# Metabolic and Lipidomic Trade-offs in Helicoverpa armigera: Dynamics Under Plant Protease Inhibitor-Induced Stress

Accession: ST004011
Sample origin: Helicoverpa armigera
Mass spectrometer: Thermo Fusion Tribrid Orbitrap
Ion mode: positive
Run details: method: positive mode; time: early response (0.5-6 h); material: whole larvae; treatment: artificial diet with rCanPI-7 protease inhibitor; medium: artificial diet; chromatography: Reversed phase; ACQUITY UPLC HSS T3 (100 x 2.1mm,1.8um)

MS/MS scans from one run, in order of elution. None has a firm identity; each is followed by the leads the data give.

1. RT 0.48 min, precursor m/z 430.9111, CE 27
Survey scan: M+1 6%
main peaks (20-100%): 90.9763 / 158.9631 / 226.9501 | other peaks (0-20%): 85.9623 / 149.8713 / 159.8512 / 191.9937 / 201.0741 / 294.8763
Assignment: Reads as inorganic or metal-containing ion. Estimated probability 0.80.

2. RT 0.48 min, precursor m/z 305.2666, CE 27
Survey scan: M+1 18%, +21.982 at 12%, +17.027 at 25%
main peaks (20-100%): 89.0593 | other peaks (0-20%): 85.1009 [C6H13+] / 87.0437 [C4H7O2+] / 90.9762 / 166.1555 / 210.8009 / 270.0438
Assignment: C17H37O4+; most likely C17H36O4 as [M+H]+. No structure assigned. Likely class: Organooxygen compounds. This scan alone may not settle the call. Estimated probability 0.89.
Ranked candidates for C17H36O4 [M+H]+: 14% CCCCCCCCCCOCCOCCOCC(C)O (in silico) | 86% other

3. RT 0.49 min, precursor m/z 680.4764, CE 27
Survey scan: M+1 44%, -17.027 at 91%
main peaks (20-100%): 495.2628 [C30H40O4P+ loss of C12H27N] / 551.3252 [C34H48O4P+ loss of C8H19N] / 607.3875 [C38H56O4P+ loss of C4H11N] / 663.4495 [C42H64O4P+ loss of NH3] | other peaks (0-20%): 75.0344 / 140.9499 / 164.0414 / 388.7039 / 391.1471 / 518.0336
Assignment: Tentatively Tris(2,4-di-tert-butylphenyl)phosphate, CC(C)(C)c1ccc(OP(=O)(Oc2ccc(C(C)(C)C)cc2C(C)(C)C)Oc2ccc(C(C)(C)C)cc2C(C)(C)C)c(C(C)(C)C)c1 (C42H63O4P, [M+NH4]+). Likely class: Organic phosphoric acids and derivatives. Estimated probability 0.62.
Ranked candidates for C42H63O4P [M+NH4]+: 62% Tris(2,4-di-tert-butylphenyl)phosphate, CC(C)(C)c1ccc(OP(=O)(Oc2ccc(C(C)(C)C)cc2C(C)(C)C)Oc2ccc(C(C)(C)C)cc2C(C)(C)C)c(C(C)(C)C)c1 | 38% other

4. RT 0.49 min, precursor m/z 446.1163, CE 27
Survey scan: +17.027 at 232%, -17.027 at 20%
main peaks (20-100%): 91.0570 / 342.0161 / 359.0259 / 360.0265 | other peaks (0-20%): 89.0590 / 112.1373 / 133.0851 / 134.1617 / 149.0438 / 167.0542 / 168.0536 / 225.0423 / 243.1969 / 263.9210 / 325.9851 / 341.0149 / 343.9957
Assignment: Small ions: 89.0590 C4H9O2+. No confident formula. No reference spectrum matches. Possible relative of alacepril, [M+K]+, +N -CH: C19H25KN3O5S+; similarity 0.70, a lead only.

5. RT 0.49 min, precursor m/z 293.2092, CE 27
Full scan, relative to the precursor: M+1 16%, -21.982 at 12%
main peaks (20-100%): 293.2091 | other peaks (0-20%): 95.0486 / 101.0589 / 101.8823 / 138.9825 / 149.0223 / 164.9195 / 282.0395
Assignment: Ion formula probably C18H29O3+. This scan alone may not settle the call.

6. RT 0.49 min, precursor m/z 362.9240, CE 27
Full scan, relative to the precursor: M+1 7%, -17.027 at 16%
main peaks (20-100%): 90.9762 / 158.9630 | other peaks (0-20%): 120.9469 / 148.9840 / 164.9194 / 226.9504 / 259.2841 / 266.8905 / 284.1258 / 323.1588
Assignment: Likely salt cluster ion: C5H5O10Na6+. Estimated probability 0.94.

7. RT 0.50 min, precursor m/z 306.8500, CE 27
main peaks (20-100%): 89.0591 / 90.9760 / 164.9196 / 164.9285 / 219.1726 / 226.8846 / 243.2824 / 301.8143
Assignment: Reads as inorganic or metal-containing ion. This scan alone may not settle the call. Estimated probability 0.78. The spectrum may be mixed.

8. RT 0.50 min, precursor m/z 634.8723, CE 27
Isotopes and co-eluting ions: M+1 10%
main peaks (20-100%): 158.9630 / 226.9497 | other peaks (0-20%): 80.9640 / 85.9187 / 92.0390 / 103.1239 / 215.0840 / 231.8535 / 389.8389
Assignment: Reads as inorganic or metal-containing ion. Estimated probability 0.65.

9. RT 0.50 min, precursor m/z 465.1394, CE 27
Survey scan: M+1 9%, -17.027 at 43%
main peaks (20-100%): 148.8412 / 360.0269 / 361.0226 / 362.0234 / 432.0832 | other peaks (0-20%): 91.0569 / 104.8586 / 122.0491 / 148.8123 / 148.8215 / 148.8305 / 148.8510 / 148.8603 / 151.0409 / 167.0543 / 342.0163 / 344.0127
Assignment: Ranked ion formulas (unconfirmed): C23H21N4O7+ 0.11. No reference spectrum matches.

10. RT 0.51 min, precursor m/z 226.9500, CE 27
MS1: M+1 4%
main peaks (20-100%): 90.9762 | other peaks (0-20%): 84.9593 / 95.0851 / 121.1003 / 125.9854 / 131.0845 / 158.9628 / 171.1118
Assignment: Reads as inorganic or metal-containing ion. Estimated probability 0.80.

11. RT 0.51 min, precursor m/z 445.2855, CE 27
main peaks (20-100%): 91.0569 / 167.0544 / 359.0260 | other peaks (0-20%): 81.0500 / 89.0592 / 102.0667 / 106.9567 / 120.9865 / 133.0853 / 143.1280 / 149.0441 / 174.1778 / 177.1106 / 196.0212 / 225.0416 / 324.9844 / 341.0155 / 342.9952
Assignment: Reads as siloxane background ion. Estimated probability 0.95. The spectrum may be mixed.

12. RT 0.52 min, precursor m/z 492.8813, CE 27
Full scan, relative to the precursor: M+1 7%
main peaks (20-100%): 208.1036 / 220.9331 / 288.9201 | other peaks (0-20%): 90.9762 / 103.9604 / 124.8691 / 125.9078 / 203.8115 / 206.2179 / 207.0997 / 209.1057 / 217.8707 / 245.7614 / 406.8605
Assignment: Reads as inorganic or metal-containing ion. This scan alone may not settle the call. Estimated probability 0.77.

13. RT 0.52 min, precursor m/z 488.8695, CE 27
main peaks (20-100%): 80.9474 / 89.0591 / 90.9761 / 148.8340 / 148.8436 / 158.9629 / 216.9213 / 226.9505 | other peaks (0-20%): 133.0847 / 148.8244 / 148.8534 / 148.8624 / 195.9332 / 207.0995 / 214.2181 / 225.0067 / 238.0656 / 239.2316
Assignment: Reads as inorganic or metal-containing ion. Estimated probability 0.80. The spectrum may be mixed.

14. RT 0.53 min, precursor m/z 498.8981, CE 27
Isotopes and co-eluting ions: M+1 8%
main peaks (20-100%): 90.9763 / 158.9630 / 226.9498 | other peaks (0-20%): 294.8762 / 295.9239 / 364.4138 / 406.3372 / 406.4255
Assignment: Likely salt cluster ion: C7H3O10F6Na6+. Estimated probability 0.96.

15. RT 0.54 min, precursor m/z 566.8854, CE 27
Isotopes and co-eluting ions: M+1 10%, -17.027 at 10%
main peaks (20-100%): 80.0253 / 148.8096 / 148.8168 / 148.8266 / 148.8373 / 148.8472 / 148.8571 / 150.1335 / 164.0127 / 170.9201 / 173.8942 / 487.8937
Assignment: Reads as inorganic or metal-containing ion. Estimated probability 0.65.

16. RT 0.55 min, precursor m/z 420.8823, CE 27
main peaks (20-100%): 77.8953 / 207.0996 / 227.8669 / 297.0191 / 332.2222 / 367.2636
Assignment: Reads as inorganic or metal-containing ion. This scan alone may not settle the call. Estimated probability 0.71.

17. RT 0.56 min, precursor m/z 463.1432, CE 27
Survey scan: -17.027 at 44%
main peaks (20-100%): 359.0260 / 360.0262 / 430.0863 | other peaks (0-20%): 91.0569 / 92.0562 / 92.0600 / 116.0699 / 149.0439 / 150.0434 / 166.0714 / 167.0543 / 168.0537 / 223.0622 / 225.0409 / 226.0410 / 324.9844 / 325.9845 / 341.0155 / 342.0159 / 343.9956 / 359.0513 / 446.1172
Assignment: Reads as siloxane background ion. This scan alone may not settle the call. Estimated probability 0.92.

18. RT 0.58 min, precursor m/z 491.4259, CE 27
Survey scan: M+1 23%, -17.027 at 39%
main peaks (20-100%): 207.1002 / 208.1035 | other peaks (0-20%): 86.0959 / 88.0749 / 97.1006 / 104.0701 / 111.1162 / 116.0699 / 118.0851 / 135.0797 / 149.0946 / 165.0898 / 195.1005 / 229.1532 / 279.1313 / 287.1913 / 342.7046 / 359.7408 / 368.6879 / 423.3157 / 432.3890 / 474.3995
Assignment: [M+NH4]+ of C31H52O3; a weak lead is alpha-TOCHOPHERYL ACETATE, CC(=O)Oc1c(C)c(C)c2c(c1C)CCC(C)(CCCC(C)CCCC(C)CCCC(C)C)O2 or something close to it. Likely class: Prenol lipids. The selected precursor is its M+1 isotope peak. Estimated probability 0.54.

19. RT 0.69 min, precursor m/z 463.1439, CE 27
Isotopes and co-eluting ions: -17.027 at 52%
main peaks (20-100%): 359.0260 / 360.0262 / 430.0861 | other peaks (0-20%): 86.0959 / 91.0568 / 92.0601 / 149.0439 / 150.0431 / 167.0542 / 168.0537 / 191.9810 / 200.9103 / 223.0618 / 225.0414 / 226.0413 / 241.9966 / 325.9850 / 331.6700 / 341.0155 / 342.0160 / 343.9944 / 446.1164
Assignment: Reads as siloxane background ion. This scan alone may not settle the call. Estimated probability 0.93.

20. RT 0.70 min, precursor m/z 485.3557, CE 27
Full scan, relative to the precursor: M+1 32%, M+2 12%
main peaks (20-100%): 102.0908 [C5H12NO+] / 485.3547 [C26H49N2O6+ (precursor)] | other peaks (0-20%): 124.0121 / 128.1066 [C7H14NO+] / 133.1005 [C10H13+] / 166.0857 [C9H12NO2+] / 184.1687 [C11H22NO+] / 200.8013 / 222.9868 / 235.8027 / 241.9974 / 243.9954 / 302.1946 [C15H28NO5+ loss of C11H21NO] / 322.9139 / 405.2992 [C25H41O4+ loss of CH8N2O2]
Assignment: Tentatively CC1(C)CC(OC(=O)CCC(=O)OC2CC(C)(C)N(CCO)C(C)(C)C2)CC(C)(C)N1CCO (C26H48N2O6, [M+H]+). This scan alone may not settle the call. Estimated probability 0.65.
Ranked candidates for C26H48N2O6 [M+H]+: 65% CC1(C)CC(OC(=O)CCC(=O)OC2CC(C)(C)N(CCO)C(C)(C)C2)CC(C)(C)N1CCO | 3% CCON1C(C)(C)CC(OC(=O)CCC(=O)OC2CC(C)(C)N(OCC)C(C)(C)C2)CC1(C)C | 32% other

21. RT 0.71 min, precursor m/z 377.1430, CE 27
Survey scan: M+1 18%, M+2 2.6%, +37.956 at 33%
main peaks (20-100%): 243.0859 / 257.1017 / 377.1429 [C17H21N4O6+ (precursor)] | other peaks (0-20%): 81.0330 / 84.0802 / 99.0436 [C5H7O2+] / 117.0537 / 172.0859 / 200.0808 / 229.0955 / 239.0800 / 244.0938 / 282.0852 [C15H12N3O3+ loss of C2H9NO3] / 300.0957 / 334.1388 / 341.1225 / 359.1330 [C17H19N4O5+ loss of H2O] / 360.1163 [C17H18N3O6+ loss of NH3]
Assignment: Likely Riboflavin, Cc1cc2nc3c(=O)[nH]c(=O)nc-3n(CC(O)C(O)C(O)CO)c2cc1C (C17H20N4O6, [M+H]+). Estimated probability 0.85.
Ranked candidates for C17H20N4O6 [M+H]+: 85% Riboflavin, Cc1cc2nc3c(=O)[nH]c(=O)nc-3n(CC(O)C(O)C(O)CO)c2cc1C | 15% other

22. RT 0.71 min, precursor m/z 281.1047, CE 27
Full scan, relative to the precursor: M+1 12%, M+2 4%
main peaks (20-100%): 122.0706 [C6H8N3+ loss of C6H9NO2S] / 123.0784 / 281.1046 [C12H17N4O2S+ (precursor)] | other peaks (0-20%): 81.0443 [C4H5N2+] / 84.0803 [C5H10N+ loss of C7H7N3O2S] / 110.0707 [C5H8N3+ loss of C7H9NO2S] / 120.0802 / 160.0415 / 165.0760 [C7H9N4O+ loss of C5H8OS] / 172.0410 / 252.1937
Assignment: Ion formula probably C12H17N4O2S+. Estimated probability 0.58.
Ranked candidates for C12H16N4O2S [M+H]+: 44% Cc1ncc(Cn2c(C)c(CCO)sc2=O)c(N)n1 | 56% other
